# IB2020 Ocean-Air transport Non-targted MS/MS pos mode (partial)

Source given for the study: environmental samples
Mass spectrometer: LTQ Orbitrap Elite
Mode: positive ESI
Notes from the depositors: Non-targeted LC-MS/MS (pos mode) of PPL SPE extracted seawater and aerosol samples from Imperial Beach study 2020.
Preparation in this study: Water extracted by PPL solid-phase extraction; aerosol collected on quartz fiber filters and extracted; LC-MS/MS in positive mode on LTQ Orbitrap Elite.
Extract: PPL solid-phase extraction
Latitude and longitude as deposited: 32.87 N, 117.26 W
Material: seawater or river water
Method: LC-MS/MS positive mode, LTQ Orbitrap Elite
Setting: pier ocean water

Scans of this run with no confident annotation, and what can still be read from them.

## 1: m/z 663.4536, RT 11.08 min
149.095/2
177.090/2
279.058/2
356.282/2
383.137/2
399.307/3
400.308/5
439.202/24 (C26H32O4P+)
479.273/5
480.276/10
481.274/2
495.264/100 (C30H40O4P+ loss of C12H24)
551.326/28 (C34H48O4P+ loss of C8H16)
607.380/2
Call: [M+H]+ of C42H63O4P, probably Tris(2,4-di-tert-butylphenyl)phosphate, CC(C)(C)c1ccc(OP(=O)(Oc2ccc(C(C)(C)C)cc2C(C)(C)C)Oc2ccc(C(C)(C)C)cc2C(C)(C)C)c(C(C)(C)C)c1. Confidence 0.78.
Chance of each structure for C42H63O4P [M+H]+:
0.78 Tris(2,4-di-tert-butylphenyl)phosphate, CC(C)(C)c1ccc(OP(=O)(Oc2ccc(C(C)(C)C)cc2C(C)(C)C)Oc2ccc(C(C)(C)C)cc2C(C)(C)C)c(C(C)(C)C)c1
0.04 tris(3,5-ditert-butylphenyl) phosphate, CC(C)(C)c1cc(OP(=O)(Oc2cc(C(C)(C)C)cc(C(C)(C)C)c2)Oc2cc(C(C)(C)C)cc(C(C)(C)C)c2)cc(C(C)(C)C)c1
0.18 not listed

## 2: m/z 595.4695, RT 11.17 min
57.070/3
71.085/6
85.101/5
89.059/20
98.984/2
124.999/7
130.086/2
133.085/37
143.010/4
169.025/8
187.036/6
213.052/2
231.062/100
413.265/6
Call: Candidate ion formulas, none certain: C32H68O7P+ (score 0.59, explains 97%). If right, neutral C32H67O7P, [M+H]+. Under C32H68O7P+: fragment formulas: 413.265 C19H42O7P+, 231.062 C6H16O7P+, 187.036 C4H12O6P+, 169.025 C4H10O5P+, 124.999 C2H6O4P+, 85.101 C6H13+, 71.085 C5H11+.

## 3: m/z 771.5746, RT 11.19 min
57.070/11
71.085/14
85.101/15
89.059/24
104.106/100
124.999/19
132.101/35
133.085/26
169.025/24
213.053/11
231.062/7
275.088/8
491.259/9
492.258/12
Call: Small ions: 133.085 C6H13O3+, 132.101 C6H14NO2+, 104.106 C5H14NO+, 89.059 C4H9O2+, 85.101 C6H13+, 71.085 C5H11+, 57.070 C4H9+.
